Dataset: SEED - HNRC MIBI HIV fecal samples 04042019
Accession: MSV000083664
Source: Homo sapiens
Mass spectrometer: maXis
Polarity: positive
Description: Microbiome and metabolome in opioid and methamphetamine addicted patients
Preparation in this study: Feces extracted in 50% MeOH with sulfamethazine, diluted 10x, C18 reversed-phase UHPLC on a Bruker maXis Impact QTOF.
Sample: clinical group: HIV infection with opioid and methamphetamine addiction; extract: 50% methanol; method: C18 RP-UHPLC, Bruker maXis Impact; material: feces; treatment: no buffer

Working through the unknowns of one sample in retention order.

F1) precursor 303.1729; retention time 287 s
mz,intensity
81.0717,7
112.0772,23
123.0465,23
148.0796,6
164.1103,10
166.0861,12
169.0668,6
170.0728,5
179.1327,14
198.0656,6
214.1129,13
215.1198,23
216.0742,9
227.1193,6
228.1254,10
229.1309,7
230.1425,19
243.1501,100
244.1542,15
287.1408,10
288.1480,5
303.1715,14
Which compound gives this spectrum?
Main product ions: 243.1501 C15H19N2O+, 215.1198 C13H15N2O+, 123.0465 C7H7O2+, 112.0772 C6H10NO+. Best ion formula, uncertain: C17H23N2O3+. (p = 0.67)

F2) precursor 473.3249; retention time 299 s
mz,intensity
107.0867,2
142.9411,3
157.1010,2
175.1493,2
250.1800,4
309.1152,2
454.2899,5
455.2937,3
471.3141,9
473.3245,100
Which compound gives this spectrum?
Ion formula C27H46NaO5+; adduct and structure open. Another ion of the same compound would help confirm this.

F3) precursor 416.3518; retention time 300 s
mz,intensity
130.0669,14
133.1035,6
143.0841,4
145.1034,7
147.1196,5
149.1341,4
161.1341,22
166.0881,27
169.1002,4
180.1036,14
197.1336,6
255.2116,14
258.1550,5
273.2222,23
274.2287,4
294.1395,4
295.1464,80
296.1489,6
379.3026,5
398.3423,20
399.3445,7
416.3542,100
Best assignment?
Neutral losses: H2O to 398.3423. Fragments: 398.3423 C27H44NO+, 273.2222 C19H29O+, 166.0881 C9H12NO2+, 161.1341 C12H17+. Ion formula C27H46NO2+; adduct and structure open. (p = 1.00)

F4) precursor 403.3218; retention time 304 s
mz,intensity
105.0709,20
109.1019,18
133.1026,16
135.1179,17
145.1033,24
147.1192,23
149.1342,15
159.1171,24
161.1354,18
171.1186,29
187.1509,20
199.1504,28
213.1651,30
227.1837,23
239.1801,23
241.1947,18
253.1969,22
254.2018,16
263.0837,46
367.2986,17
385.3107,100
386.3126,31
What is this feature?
Fragments: 385.3107 C26H41O2+, 213.1651 C16H21+, 199.1504 C15H19+, 171.1186 C13H15+, 159.1171 C12H15+, 145.1033 C11H13+. [M+H-2H2O]+ of C26H46O5; a weak lead is CC(CCC(O)CCO)C1CCC2C3C(O)CC4CC(O)CCC4(C)C3CC(O)C12C or something close to it. (p = 0.63)

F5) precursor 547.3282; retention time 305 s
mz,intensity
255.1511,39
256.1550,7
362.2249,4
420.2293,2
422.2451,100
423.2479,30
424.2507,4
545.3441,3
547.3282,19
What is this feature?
Likely formula C32H42N4O4 ([M+H]+, ion C32H43N4O4+). (p = 0.80)

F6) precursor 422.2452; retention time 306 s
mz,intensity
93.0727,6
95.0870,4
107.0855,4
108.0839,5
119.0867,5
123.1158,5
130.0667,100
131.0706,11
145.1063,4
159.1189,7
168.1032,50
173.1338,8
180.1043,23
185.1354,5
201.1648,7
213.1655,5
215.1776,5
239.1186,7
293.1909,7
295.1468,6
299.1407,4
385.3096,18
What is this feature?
Likely formula C25H31N3O3 ([M+H]+, ion C25H32N3O3+). (p = 0.71)

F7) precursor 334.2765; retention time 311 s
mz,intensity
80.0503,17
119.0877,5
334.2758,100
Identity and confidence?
Ion formula C21H36NO2+; adduct and structure open. This scan alone may not settle the call. (p = 0.96)

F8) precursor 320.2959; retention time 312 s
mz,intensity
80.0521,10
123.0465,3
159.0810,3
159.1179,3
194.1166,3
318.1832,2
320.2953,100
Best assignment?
Best ion formula, uncertain: C21H38NO+. This scan alone may not settle the call.

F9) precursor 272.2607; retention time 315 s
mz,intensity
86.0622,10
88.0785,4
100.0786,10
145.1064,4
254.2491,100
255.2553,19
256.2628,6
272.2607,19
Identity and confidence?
Best ion formula, uncertain: C16H34NO2+. This scan alone may not settle the call. (p = 0.86)

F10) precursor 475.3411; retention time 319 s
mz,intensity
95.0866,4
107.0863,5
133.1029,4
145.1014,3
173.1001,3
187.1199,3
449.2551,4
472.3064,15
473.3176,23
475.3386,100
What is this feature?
Fragments with one fitting formula: 133.1029 C10H13+, 95.0866 C7H11+. Formula: undetermined. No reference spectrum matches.

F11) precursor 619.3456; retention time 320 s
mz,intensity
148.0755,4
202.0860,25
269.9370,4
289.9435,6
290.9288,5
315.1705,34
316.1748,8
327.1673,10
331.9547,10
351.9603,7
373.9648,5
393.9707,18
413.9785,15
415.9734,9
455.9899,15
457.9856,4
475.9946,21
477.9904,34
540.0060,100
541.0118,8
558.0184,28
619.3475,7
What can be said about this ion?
Best ion formula, uncertain: C33H48N4NaO6+. This scan alone may not settle the call. Some main peaks are unassigned, so the spectrum may be mixed.

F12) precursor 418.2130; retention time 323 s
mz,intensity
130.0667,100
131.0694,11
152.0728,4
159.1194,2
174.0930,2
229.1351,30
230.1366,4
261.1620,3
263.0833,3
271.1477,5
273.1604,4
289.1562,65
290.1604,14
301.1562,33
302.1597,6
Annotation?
Peaks explained: 301.1562 C17H21N2O3+, 289.1562 C16H21N2O3+, 130.0667 C9H8N+. Likely formula C25H27N3O3 ([M+H]+, ion C25H28N3O3+). (p = 0.88)

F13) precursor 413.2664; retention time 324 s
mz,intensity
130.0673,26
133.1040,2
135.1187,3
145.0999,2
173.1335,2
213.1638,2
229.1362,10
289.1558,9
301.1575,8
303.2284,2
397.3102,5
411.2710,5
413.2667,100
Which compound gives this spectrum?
Best ion formula, uncertain: C24H38NaO4+. This scan alone may not settle the call.

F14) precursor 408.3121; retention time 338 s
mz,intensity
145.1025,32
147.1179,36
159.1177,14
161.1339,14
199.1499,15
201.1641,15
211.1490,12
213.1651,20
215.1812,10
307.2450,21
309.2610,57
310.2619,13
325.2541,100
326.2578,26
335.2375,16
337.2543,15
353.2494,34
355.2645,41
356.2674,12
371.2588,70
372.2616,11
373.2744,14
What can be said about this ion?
Fragment formulas: 355.2645 C24H35O2+, 325.2541 C23H33O+, 309.2610 C23H33+, 307.2450 C23H31+, 147.1179 C11H15+, 145.1025 C11H13+. Likely 12-Ketolithocholic acid, CC(CCC(=O)O)C1CCC2C3CCC4CC(O)CCC4(C)C3CC(=O)C12C or a close isomer (C24H38O4, [M+NH4]+). (p = 0.87).
Chance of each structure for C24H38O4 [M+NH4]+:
- 0.40 12-Ketolithocholic acid, CC(CCC(=O)O)C1CCC2C3CCC4CC(O)CCC4(C)C3CC(=O)C12C
- 0.08 7alpha-hydroxy-3-oxo-5beta-cholan-24-oate, CC(CCC(=O)O)C1CCC2C3C(O)CC4CC(=O)CCC4(C)C3CCC12C
- 0.05 7beta-Hydroxy-12-oxo-5beta-cholan-24-oic Acid, CC(CCC(=O)O)C1CCC2C3C(O)CC4CCCCC4(C)C3CC(=O)C12C
- 0.03 CC(CCC(=O)O)C1CCC2C3CC(=O)C4CC(O)CCC4(C)C3CCC12C
- 0.44 none of these

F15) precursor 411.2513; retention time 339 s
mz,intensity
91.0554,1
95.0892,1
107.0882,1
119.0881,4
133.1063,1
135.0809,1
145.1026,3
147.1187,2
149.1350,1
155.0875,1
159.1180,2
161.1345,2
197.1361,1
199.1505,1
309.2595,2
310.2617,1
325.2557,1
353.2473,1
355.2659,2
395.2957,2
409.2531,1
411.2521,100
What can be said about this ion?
Likely formula C24H36O4 ([M+Na]+, ion C24H36NaO4+). Likely class: Steroids and steroid derivatives. This scan alone may not settle the call. (p = 0.80).
Chance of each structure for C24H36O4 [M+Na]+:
- 0.32 3,12-Diketocholanic acid, CC(CCC(=O)O)C1CCC2C3CCC4CC(=O)CCC4(C)C3CC(=O)C12C
- 0.13 7alpha-hydroxy-3-oxochol-4-en-24-oate, CC(CCC(=O)O)C1CCC2C3C(O)CC4=CC(=O)CCC4(C)C3CCC12C
- 0.07 3,6-Diketocholanic acid, CC(CCC(=O)O)C1CCC2C3CC(=O)C4CC(=O)CCC4(C)C3CCC12C
- 0.04 CC(CCC(=O)O)C1CC(=O)C2=C3CCC4CC(O)CCC4(C)C3CCC21C
- 0.44 none of these
